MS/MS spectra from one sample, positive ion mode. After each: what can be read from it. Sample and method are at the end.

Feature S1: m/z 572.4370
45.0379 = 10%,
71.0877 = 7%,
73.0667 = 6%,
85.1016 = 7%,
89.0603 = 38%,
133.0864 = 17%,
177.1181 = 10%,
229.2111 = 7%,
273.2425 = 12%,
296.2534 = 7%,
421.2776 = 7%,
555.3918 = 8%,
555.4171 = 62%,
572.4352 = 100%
The ion is C28H62NO10+. A better scan would help confirm this. RT 7.1 min.

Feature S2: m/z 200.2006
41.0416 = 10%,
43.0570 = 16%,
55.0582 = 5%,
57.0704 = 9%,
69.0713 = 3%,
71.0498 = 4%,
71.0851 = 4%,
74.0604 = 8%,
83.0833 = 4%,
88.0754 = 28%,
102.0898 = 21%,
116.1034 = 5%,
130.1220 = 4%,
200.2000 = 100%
The ion is C12H26NO+. A better scan would help confirm this. RT 7.1 min.

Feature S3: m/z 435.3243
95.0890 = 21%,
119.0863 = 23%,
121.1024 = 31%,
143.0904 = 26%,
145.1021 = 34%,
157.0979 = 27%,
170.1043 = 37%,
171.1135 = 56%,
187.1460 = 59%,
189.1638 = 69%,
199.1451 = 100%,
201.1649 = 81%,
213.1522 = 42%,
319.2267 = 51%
The ion is C30H43O2+. RT 7.2 min.

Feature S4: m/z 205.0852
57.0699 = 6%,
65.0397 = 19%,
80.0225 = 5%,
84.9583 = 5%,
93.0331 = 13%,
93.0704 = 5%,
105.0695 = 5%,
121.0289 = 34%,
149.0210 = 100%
The ion is C12H13O3+. Much of the strong signal is not assigned to this ion. RT 7.0 min.

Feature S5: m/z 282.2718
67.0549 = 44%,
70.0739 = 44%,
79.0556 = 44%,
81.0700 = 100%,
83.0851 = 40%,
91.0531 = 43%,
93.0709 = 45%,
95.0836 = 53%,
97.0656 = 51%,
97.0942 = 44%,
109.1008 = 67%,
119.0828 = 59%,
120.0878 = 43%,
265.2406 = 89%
Fragments with one fitting formula: 81.0700 C6H9+, 79.0556 C6H7+, 67.0549 C5H7+. RT 7.1 min.

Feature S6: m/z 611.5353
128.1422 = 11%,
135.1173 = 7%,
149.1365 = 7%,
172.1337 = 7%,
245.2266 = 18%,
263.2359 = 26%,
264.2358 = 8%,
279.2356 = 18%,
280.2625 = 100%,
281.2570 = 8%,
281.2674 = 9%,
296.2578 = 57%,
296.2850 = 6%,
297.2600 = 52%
Fragments with one fitting formula: 135.1173 C10H15+, 128.1422 C8H18N+. RT 7.1 min.

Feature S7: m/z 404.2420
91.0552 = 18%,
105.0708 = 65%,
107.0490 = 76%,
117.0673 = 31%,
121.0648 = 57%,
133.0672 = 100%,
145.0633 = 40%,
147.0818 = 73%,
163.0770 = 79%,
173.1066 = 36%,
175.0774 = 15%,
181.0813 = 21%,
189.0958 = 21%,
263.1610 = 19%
Likely formula C23H30O5 ([M+NH4]+, ion C23H34NO5+). A better scan would help confirm this. RT 7.2 min.
Peak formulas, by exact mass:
147.0818 = C10H11O+
145.0633 = C10H9O+
121.0648 = C8H9O+
107.0490 = C7H7O+
105.0708 = C8H9+
91.0552 = C7H7+

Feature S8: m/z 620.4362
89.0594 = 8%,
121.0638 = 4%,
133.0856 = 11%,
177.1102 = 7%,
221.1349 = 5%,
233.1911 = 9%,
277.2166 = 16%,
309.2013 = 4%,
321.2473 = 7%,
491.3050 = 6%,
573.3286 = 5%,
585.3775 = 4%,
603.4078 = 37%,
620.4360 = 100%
Likely formula C32H58O10 ([M+NH4]+, ion C32H62NO10+). Likely class: Phenol ethers. RT 7.1 min.
Peak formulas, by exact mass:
620.4360 = C32H62NO10+ (precursor)
603.4078 = C32H59O10+ loss of NH3
277.2166 = C18H29O2+
233.1911 = C16H25O+
133.0856 = C6H13O3+
121.0638 = C8H9O+
89.0594 = C4H9O2+
Ranked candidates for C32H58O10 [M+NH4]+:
CCCCCCCCc1ccc(OCCOCCOCCOCCOCCOCCOCCOCCOCCO)cc1 (38%)
CC(C)CCCCCc1ccc(OCCOCCOCCOCCOCCOCCOCCOCCOCCO)cc1 (11%)
CCCCCCCCc1ccccc1OCCOCCOCCOCCOCCOCCOCCOCCOCCO (4%)
none of these (47%)

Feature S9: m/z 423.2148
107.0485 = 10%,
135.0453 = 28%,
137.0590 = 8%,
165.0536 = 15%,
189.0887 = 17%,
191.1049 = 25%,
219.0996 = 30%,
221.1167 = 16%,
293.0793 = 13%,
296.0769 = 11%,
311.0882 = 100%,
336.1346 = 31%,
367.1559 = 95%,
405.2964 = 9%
Likely formula C26H30O5 ([M+H]+, ion C26H31O5+). Likely class: Isoflavonoids. RT 7.2 min.
Peak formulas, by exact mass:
367.1559 = C22H23O5+ loss of C4H8
293.0793 = C18H13O4+ loss of C8H18O
221.1167 = C13H17O3+
219.0996 = C13H15O3+
191.1049 = C12H15O2+
165.0536 = C9H9O3+
137.0590 = C8H9O2+
135.0453 = C8H7O2+
107.0485 = C7H7O+
Ranked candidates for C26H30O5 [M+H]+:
1-Methoxyficifolinol, COc1c(CC=C(C)C)c(O)cc2c1C1Oc3cc(O)c(CC=C(C)C)cc3C1CO2 (16%)
1-Methoxyerythrabyssin Ii, COc1c(CC=C(C)C)c(O)cc2c1C1Oc3c(ccc(O)c3CC=C(C)C)C1CO2 (7%)
COc1c2c(cc(O)c1CC=C(C)C)OCC(c1ccc(O)c(CC=C(C)C)c1O)=C2 (4%)
COc1c(O)cc2c(c1CC=C(C)C)OC1c3ccc(O)c(CC=C(C)C)c3OCC21 (in silico) (3%)
none of these (70%)

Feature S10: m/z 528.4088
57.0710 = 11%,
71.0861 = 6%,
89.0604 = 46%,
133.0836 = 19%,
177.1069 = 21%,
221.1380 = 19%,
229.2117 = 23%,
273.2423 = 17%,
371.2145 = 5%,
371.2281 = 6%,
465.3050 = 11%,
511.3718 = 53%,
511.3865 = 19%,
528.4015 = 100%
Fragments with one fitting formula: 89.0604 C4H9O2+, 71.0861 C5H11+, 57.0710 C4H9+. Commonly read as 89.0604 (polyethylene glycol unit), though other structures fit. RT 7.2 min.

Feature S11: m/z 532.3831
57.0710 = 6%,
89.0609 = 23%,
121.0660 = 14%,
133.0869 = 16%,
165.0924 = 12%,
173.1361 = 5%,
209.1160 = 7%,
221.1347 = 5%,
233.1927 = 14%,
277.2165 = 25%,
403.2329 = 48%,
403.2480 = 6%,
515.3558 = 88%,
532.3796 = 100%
Likely CC(C)(C)CC(C)(C)c1ccc(OCCOCCOCCOCCOCCOCCOCCO)cc1 (C28H50O8, [M+NH4]+). Likely class: Benzene and substituted derivatives. RT 7.2 min.
Peak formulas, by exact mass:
532.3796 = C28H54NO8+ (precursor)
515.3558 = C28H51O8+ loss of NH3
403.2329 = C20H35O8+ (*c1ccc(OCCOCCOCCOCCOCCOCCOCCO)cc1)
277.2165 = C18H29O2+ (*CCOCCOc1ccc(C(C)(C)CC(C)(C)C)cc1)
209.1160 = C12H17O3+
165.0924 = C10H13O2+
121.0660 = C8H9O+
57.0710 = C4H9+ (*C(C)(C)C)
Ranked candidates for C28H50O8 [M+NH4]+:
CC(C)(C)CC(C)(C)c1ccc(OCCOCCOCCOCCOCCOCCOCCO)cc1 (76%)
none of these (24%)

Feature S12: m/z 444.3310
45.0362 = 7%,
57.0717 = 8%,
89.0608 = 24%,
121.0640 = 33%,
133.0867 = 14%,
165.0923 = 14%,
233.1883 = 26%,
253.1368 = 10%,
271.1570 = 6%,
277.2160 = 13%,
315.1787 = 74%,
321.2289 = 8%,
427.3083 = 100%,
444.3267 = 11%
Likely CC(C)(C)CC(C)(C)c1ccc(OCCOCCOCCOCCOCCO)cc1 (C24H42O6, [M+NH4]+). Likely class: Benzene and substituted derivatives. RT 7.3 min.
Peak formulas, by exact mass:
427.3083 = C24H43O6+ loss of NH3
321.2289 = C16H33O6+ loss of C8H13N
315.1787 = C16H27O6+ (*c1ccc(OCCOCCOCCOCCOCCO)cc1)
233.1883 = C16H25O+ (*CCOc1ccc(C(C)(C)CC(C)(C)C)cc1)
165.0923 = C10H13O2+
121.0640 = C8H9O+
Ranked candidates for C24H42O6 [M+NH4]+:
CC(C)(C)CC(C)(C)c1ccc(OCCOCCOCCOCCOCCO)cc1 (72%)
CCCCCC(C)(C)c1ccc(OCCOCCOCCOCCOCCO)cc1 (5%)
none of these (23%)

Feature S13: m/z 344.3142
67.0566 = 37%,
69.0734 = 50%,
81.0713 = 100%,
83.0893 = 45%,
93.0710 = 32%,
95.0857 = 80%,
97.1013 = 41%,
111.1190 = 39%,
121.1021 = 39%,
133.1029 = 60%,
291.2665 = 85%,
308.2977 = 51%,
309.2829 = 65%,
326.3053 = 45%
Ion formula probably C20H42NO3+. Much of the strong signal is not assigned to this ion. RT 7.1 min.

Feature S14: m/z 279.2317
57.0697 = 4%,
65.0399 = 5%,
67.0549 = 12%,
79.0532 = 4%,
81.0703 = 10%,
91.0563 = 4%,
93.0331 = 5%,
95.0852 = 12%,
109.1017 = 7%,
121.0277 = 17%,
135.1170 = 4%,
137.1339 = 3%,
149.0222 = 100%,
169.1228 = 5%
The ion is C18H31O2+. Much of the strong signal is not assigned to this ion. RT 7.3 min.

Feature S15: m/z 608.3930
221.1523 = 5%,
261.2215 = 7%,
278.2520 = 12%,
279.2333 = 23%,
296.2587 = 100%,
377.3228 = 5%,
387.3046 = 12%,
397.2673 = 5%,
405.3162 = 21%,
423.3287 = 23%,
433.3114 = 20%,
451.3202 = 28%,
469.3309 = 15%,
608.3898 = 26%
Ion formula probably C37H54NO6+. RT 7.2 min.
Peak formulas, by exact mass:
608.3898 = C37H54NO6+ (precursor)
469.3309 = C30H45O4+ loss of C7H9NO2
451.3202 = C30H43O3+ loss of C7H11NO3
433.3114 = C30H41O2+ loss of C7H13NO4
423.3287 = C29H43O2+ loss of C8H11NO4
405.3162 = C29H41O+
387.3046 = C29H39+
296.2587 = C18H34NO2+
279.2333 = C18H31O2+
261.2215 = C18H29O+
221.1523 = C14H21O2+

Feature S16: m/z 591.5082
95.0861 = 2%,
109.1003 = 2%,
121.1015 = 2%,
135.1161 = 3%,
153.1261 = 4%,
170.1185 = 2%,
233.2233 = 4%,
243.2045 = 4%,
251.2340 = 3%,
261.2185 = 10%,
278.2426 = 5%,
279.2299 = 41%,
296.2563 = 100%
Ion formula probably C36H67N2O4+. RT 7.2 min.
Peak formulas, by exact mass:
296.2563 = C18H34NO2+
261.2185 = C13H29N2O3+
243.2045 = C13H27N2O2+
233.2233 = C12H29N2O2+

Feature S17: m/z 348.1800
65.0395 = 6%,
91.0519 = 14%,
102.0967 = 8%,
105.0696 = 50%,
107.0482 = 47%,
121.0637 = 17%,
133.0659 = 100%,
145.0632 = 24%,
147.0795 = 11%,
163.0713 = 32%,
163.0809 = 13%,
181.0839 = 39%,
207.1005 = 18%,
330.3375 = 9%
Likely formula C19H22O5 ([M+NH4]+, ion C19H26NO5+). RT 7.2 min.
Peak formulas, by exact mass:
207.1005 = C12H15O3+ loss of C7H11NO2
147.0795 = C10H11O+
133.0659 = C9H9O+
121.0637 = C8H9O+
107.0482 = C7H7O+
105.0696 = C8H9+
65.0395 = C5H5+
Ranked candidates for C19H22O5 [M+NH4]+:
OCC(O)COc1ccc(Cc2ccc(OCC3CO3)cc2)cc1 (9%)
OCC(O)COc1ccccc1Cc1ccccc1OCC1CO1 (6%)
OCC(O)COc1ccccc1Cc1ccc(OCC2CO2)cc1 (5%)
none of these (80%)

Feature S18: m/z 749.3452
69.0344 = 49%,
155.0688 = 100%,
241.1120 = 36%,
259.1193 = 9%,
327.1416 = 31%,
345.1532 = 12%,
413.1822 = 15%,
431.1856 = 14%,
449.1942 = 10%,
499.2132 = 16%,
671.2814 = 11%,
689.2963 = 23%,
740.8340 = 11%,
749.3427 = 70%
Unassigned. RT 7.1 min.

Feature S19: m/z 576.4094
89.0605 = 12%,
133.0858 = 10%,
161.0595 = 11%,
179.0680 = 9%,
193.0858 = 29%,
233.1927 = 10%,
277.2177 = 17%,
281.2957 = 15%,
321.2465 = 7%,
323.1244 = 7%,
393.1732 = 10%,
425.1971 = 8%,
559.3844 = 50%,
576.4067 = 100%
Likely formula C30H54O9 ([M+NH4]+, ion C30H58NO9+). A better scan would help confirm this. RT 7.2 min.
Peak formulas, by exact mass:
576.4067 = C30H58NO9+ (precursor)
559.3844 = C30H55O9+ loss of NH3
277.2177 = C18H29O2+
193.0858 = C11H13O3+
161.0595 = C10H9O2+
133.0858 = C6H13O3+
89.0605 = C4H9O2+
Ranked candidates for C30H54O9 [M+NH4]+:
Anapoe-X-114, CC(C)(C)CC(C)(C)c1ccc(OCCOCCOCCOCCOCCOCCOCCOCCO)cc1 (37%)
CCCCCCCCc1ccc(OCCOCCOCCOCCOCCOCCOCCOCCO)cc1 (6%)
none of these (57%)

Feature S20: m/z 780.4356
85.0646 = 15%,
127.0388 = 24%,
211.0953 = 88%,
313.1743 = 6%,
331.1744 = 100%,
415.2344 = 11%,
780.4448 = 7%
Likely formula C37H62O16 ([M+NH4]+, ion C37H66NO16+). Likely class: Saccharolipids. RT 7.2 min.
Peak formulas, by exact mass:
780.4448 = C37H66NO16+ (precursor)
415.2344 = C21H35O8+
331.1744 = C16H27O7+
211.0953 = C11H15O4+
127.0388 = C6H7O3+
85.0646 = C5H9O+
Ranked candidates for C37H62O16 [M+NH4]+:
CC(C)CC(=O)OC1C(CO)OC(OC2(CO)OC(CO)C(OC(=O)CC(C)C)C2OC(=O)CC(C)C)C(OC(=O)CC(C)C)C1OC(=O)CC(C)C (28%)
CC(C)CC(=O)OCC1OC(COC(=O)CC(C)C)(OC2OC(CO)C(OC(=O)CC(C)C)C(OC(=O)CC(C)C)C2OC(=O)CC(C)C)C(O)C1O (9%)
CC(C)CC(=O)OCC1OC(CO)(OC2OC(CO)C(OC(=O)CC(C)C)C(O)C2OC(=O)CC(C)C)C(OC(=O)CC(C)C)C1OC(=O)CC(C)C (5%)
CC(C)CC(=O)OCC1OC(OC2(CO)OC(COC(=O)CC(C)C)C(OC(=O)CC(C)C)C2OC(=O)CC(C)C)C(OC(=O)CC(C)C)C(O)C1O (4%)
none of these (54%)

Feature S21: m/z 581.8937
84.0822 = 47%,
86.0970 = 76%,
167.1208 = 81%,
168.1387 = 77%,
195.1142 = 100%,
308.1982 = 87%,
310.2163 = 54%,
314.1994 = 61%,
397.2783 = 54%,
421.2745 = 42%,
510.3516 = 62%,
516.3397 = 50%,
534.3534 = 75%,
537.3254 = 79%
Fragments with one fitting formula: 86.0970 C5H12N+, 84.0822 C5H10N+. Commonly read as 86.0970 (leucine or isoleucine immonium), 84.0822 (lysine or pipecolate immonium), though other structures fit. RT 7.2 min.

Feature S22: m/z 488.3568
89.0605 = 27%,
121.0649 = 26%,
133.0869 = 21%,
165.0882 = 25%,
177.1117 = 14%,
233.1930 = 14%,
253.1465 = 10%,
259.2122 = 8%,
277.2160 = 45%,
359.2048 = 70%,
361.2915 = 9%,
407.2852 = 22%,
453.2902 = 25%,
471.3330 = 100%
Ion formula probably C26H50NO7+. RT 7.2 min.
Peak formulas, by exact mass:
471.3330 = C26H47O7+ loss of NH3
361.2915 = C20H41O5+ loss of C6H9NO2
359.2048 = C18H31O7+ loss of C8H19N
121.0649 = C8H9O+

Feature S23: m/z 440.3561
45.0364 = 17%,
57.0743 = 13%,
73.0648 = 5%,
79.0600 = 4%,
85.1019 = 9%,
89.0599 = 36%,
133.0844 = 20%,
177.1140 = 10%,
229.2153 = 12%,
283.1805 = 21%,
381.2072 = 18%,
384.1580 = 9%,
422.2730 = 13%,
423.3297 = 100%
[M+NH4]+ of C22H46O7; a weak lead is CCCCCCCCCCOCCOCCOCCOCCOCCOCCO or something close to it. Likely class: Organooxygen compounds. RT 7.2 min.
Peak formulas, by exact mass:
423.3297 = C22H47O7+ loss of NH3
229.2153 = C14H29O2+
133.0844 = C6H13O3+
89.0599 = C4H9O2+
85.1019 = C6H13+
73.0648 = C4H9O+
Ranked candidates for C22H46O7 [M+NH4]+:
CCCCCCCCCCOCCOCCOCCOCCOCCOCCO (51%)
CCCCCC(CCC)COCCOCCOCCOCCOCCOCCO (4%)
CCCCCCCC(C)COCCOCCOCCOCCOCCOCCO (4%)
CC(C)CCCCCCCOCCOCCOCCOCCOCCOCCO (3%)
none of these (38%)

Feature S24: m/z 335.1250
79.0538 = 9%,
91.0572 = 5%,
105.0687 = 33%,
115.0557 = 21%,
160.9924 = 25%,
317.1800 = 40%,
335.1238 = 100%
The ion is C19H20NaO4+. This ion alone may not settle the call. RT 7.2 min.

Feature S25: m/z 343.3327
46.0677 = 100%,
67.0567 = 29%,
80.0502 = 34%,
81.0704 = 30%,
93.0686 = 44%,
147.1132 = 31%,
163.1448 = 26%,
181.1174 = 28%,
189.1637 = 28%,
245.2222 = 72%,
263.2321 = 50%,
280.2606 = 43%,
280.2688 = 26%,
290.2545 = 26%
Fragments with one fitting formula: 81.0704 C6H9+, 80.0502 C5H6N+. RT 7.1 min.

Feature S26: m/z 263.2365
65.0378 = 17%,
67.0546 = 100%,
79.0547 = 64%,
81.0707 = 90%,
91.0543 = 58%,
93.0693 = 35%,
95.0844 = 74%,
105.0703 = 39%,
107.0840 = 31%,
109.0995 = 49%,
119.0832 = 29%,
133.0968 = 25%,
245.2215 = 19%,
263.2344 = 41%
The ion is C18H31O+. Likely class: Fatty Acyls. RT 7.1 min.
Peak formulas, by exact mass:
263.2344 = C18H31O+ (precursor)
105.0703 = C8H9+ loss of C10H22O
95.0844 = C7H11+ loss of C11H20O
93.0693 = C7H9+ loss of C11H22O
91.0543 = C7H7+ loss of C11H24O
81.0707 = C6H9+ loss of C12H22O
79.0547 = C6H7+ loss of C12H24O
67.0546 = C5H7+ loss of C13H24O
65.0378 = C5H5+ loss of C13H26O

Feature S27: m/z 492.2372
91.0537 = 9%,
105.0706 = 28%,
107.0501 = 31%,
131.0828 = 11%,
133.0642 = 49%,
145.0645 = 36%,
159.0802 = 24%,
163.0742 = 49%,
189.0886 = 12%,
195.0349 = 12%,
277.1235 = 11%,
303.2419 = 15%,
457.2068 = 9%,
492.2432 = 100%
Likely formula C29H30O6 ([M+NH4]+, ion C29H34NO6+). RT 7.2 min.
Peak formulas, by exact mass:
492.2432 = C29H34NO6+ (precursor)
277.1235 = C19H17O2+
163.0742 = C10H11O2+
159.0802 = C11H11O+
145.0645 = C10H9O+
133.0642 = C9H9O+
107.0501 = C7H7O+
105.0706 = C8H9+
91.0537 = C7H7+
Ranked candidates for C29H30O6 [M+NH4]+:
c1ccc(OCC2CO2)c(Cc2cccc(Cc3ccccc3OCC3CO3)c2OCC2CO2)c1 (9%)
CC(c1ccc(OCC2CO2)cc1)(c1ccc(OCC2CO2)cc1)c1ccc(OCC2CO2)cc1 (6%)
c1cc(OCC2CO2)ccc1Cc1ccc(Cc2ccc(OCC3CO3)cc2)c(OCC2CO2)c1 (4%)
none of these (81%)

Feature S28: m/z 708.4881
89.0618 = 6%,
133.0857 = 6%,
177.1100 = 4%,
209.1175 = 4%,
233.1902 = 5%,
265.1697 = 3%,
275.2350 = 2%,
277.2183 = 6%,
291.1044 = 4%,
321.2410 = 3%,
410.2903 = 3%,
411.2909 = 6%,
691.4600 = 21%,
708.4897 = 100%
Ion formula probably C36H70NO12+. RT 7.1 min.
Peak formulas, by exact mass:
708.4897 = C36H70NO12+ (precursor)
691.4600 = C36H67O12+ loss of NH3
321.2410 = C20H33O3+
277.2183 = C18H29O2+
275.2350 = C19H31O+
233.1902 = C16H25O+
209.1175 = C12H17O3+
133.0857 = C6H13O3+
Ranked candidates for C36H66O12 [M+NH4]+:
CCCCCCCCc1ccc(OCCOCCOCCOCCOCCOCCOCCOCCOCCOCCOCCO)cc1 (35%)
none of these (65%)

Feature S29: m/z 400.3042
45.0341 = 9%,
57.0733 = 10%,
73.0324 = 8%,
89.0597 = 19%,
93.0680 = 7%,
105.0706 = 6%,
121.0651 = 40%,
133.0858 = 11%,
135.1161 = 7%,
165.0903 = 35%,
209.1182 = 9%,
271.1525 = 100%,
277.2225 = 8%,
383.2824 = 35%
[M+NH4]+ of C22H38O5; best candidate, uncertain: Triton X-45(n=4), CC(C)(C)CC(C)(C)c1ccc(OCCOCCOCCOCCO)cc1. Likely class: Benzene and substituted derivatives. RT 7.3 min.
Peak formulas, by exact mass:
383.2824 = C22H39O5+ loss of NH3
271.1525 = C14H23O5+ loss of C8H19N
209.1182 = C12H17O3+ loss of C10H25NO2
165.0903 = C10H13O2+
135.1161 = C10H15+
121.0651 = C8H9O+
105.0706 = C8H9+
45.0341 = C2H5O+
Ranked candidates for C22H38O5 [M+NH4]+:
Triton X-45(n=4), CC(C)(C)CC(C)(C)c1ccc(OCCOCCOCCOCCO)cc1 (67%)
CCCCCC(C)(C)c1ccc(OCCOCCOCCOCCO)cc1 (3%)
none of these (30%)

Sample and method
Source given for the study: unidentified soil organisms
MS platform: TripleTOF 5600
Study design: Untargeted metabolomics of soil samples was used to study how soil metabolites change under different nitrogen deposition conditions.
Method: positive mode, TripleTOF 5600
Material: soil
Dataset: Nitrogen deposition soil samples
